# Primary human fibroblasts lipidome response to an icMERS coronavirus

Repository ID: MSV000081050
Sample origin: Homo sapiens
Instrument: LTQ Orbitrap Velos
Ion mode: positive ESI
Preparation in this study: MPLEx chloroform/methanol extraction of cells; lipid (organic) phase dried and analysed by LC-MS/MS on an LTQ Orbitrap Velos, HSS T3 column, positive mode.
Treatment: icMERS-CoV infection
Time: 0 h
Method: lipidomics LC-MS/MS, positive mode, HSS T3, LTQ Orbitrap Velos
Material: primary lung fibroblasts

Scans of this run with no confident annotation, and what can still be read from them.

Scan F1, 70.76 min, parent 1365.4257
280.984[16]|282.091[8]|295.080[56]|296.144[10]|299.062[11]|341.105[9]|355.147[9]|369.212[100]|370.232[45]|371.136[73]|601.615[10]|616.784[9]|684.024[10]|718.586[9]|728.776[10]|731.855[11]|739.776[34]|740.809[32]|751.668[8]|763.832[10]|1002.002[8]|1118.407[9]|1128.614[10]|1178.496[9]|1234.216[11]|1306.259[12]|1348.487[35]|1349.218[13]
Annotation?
Likely siloxane background ion. This scan alone may not settle the call. Estimated probability 0.93.

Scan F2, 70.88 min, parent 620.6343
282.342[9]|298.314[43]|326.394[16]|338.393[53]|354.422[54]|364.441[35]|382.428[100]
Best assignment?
Best ion formula, uncertain: C41H82NO2+. Some main peaks are unassigned, so the spectrum may be mixed.

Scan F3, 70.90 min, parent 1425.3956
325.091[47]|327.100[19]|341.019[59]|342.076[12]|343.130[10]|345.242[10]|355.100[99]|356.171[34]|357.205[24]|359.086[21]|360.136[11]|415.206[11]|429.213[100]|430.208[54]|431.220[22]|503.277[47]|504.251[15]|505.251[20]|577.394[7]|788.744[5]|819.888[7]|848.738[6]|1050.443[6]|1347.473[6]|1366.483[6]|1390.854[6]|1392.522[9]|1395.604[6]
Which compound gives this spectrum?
Likely siloxane background ion. This scan alone may not settle the call. Estimated probability 0.93.

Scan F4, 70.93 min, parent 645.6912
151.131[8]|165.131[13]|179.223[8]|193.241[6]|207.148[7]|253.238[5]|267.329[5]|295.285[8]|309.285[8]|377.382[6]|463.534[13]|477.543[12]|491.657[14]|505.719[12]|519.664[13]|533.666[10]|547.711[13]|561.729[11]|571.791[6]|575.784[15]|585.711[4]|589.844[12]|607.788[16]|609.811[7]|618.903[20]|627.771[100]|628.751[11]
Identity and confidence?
Likely inorganic or metal-containing ion. Estimated probability 0.65.

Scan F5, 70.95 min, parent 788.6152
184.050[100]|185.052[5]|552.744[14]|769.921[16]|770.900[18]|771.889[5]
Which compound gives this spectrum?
Best ion formula, uncertain: C44H87NO8P+. Estimated probability 0.51.

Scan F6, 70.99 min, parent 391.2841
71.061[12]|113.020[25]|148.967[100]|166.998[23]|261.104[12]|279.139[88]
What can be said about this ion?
Best ion formula, uncertain: C24H39O4+. This scan alone may not settle the call. Some main peaks are unassigned, so the spectrum may be mixed.

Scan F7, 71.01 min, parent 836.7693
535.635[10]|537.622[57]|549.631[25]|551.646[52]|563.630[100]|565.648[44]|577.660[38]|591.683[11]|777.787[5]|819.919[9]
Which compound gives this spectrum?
Ion formula C52H102NO6+; adduct and structure open. This scan alone may not settle the call.

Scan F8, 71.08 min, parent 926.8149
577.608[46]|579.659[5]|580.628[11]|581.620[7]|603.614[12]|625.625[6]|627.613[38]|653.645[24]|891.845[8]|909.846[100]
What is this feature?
Best ion formula, uncertain: C59H108NO6+.

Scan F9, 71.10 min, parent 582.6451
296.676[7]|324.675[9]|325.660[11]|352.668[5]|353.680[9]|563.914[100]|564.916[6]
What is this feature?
Likely inorganic or metal-containing ion. Estimated probability 0.65.

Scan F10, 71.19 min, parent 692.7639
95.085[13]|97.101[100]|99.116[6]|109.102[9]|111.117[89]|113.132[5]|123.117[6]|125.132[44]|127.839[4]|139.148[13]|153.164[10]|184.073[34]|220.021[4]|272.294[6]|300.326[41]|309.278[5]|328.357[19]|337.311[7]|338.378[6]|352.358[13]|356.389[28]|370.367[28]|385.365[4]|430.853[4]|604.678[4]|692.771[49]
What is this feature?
Small ions: 153.164 C11H21+, 139.148 C10H19+, 125.132 C9H17+, 123.117 C9H15+, 111.117 C8H15+, 109.102 C8H13+, 99.116 C7H15+, 97.101 C7H13+, 95.085 C7H11+. Tentative formulas, best first: C47H98NO+ (82% of fragment height).

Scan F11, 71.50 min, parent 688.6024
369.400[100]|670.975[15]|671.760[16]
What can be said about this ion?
Best ion formula, uncertain: C47H78NO2+. This scan alone may not settle the call.

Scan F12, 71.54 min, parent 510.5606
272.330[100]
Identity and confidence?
Ion formula C34H72NO+; adduct and structure open. This scan alone may not settle the call. Some main peaks are unassigned, so the spectrum may be mixed.

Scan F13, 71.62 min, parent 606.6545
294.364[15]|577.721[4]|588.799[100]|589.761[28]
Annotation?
Likely inorganic or metal-containing ion. This scan alone may not settle the call. Estimated probability 0.78.

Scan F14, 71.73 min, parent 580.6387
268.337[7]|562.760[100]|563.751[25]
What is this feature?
Likely inorganic or metal-containing ion. Estimated probability 0.80.

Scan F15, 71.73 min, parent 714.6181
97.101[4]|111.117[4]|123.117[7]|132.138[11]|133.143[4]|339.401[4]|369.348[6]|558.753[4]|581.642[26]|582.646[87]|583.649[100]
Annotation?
Best ion formula, uncertain: C49H80NO2+. Some main peaks are unassigned, so the spectrum may be mixed.

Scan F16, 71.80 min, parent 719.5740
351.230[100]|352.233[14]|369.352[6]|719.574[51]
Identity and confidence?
Probably CE 22:6, C49H76O2, as [M+Na]+. Estimated probability 0.79.
Peaks:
351.230 C22H32NaO2+
369.352 C27H45+
719.574 precursor

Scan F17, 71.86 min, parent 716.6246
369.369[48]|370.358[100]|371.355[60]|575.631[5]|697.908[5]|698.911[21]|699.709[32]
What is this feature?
Best ion formula, uncertain: C49H80NO2+. What was isolated is the M+2 isotope of that ion. Estimated probability 0.68.

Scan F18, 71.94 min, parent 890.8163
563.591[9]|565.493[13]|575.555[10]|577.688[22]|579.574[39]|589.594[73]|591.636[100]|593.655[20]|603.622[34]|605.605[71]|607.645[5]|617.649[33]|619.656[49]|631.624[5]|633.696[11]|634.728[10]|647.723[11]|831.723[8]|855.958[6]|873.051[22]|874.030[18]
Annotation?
Best ion formula, uncertain: C56H108NO6+.

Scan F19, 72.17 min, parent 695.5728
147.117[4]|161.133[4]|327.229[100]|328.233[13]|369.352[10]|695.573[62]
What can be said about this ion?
Probably CE 20:4, C47H76O2, as [M+Na]+. Estimated probability 0.80.
Peaks:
147.117 C11H15+
161.133 C12H17+
327.229 C20H32NaO2+
369.352 C27H45+
695.573 precursor
